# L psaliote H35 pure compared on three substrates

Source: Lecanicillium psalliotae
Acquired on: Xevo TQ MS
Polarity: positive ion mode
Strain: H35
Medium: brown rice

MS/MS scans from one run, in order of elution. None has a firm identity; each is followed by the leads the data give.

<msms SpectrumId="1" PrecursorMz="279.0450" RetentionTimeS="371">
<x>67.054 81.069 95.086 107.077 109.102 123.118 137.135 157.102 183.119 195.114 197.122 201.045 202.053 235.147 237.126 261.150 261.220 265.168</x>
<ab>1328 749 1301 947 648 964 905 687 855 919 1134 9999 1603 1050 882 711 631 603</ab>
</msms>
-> By mass alone: 67.054 C5H7+. Formula: undetermined. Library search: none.

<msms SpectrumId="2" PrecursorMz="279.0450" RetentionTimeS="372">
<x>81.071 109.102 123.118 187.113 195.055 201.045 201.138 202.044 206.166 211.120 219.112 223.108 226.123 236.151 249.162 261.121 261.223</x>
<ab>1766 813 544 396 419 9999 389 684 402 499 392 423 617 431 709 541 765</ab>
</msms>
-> Formula: undetermined. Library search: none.

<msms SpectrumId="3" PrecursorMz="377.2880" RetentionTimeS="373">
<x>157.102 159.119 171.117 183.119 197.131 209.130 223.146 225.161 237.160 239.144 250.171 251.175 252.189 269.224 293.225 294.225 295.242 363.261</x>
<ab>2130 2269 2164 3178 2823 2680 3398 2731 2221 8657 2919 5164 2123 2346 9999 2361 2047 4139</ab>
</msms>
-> By mass alone: 171.117 C13H15+, 157.102 C12H13+. Formula: undetermined. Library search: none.

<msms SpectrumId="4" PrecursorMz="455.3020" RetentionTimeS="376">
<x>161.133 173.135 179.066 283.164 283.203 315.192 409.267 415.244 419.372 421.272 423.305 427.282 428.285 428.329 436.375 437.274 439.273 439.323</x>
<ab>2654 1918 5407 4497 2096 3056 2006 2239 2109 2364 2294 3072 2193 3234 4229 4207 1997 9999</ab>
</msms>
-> By mass alone: 161.133 C12H17+. Formula: undetermined. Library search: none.

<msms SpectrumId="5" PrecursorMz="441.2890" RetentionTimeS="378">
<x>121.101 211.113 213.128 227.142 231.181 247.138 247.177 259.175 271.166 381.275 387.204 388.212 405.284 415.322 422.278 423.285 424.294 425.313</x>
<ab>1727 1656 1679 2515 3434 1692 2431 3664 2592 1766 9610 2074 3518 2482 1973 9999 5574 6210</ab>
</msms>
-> By mass alone: 121.101 C9H13+. Formula: undetermined. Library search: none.

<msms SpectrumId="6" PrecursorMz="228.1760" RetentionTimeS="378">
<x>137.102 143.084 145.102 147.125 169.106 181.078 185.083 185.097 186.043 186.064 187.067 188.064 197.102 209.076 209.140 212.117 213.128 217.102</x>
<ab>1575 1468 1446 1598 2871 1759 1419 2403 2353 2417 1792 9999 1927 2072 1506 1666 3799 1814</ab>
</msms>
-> By mass alone: 145.102 C11H13+. Formula: undetermined. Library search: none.

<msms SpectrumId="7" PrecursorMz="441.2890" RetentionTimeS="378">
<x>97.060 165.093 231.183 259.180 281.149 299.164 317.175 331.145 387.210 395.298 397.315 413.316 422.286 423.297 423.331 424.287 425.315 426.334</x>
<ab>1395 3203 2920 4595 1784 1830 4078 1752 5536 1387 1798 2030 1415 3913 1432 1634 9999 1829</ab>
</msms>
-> Formula: undetermined. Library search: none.

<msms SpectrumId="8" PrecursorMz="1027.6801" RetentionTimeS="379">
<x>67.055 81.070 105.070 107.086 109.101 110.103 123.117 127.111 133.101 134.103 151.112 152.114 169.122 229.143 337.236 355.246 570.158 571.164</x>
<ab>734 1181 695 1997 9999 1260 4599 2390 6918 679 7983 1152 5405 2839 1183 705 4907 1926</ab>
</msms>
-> By mass alone: 133.101 C10H13+, 123.117 C9H15+, 109.101 C8H13+, 107.086 C8H11+, 105.070 C8H9+, 81.070 C6H9+, 67.055 C5H7+. Formula: undetermined. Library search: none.
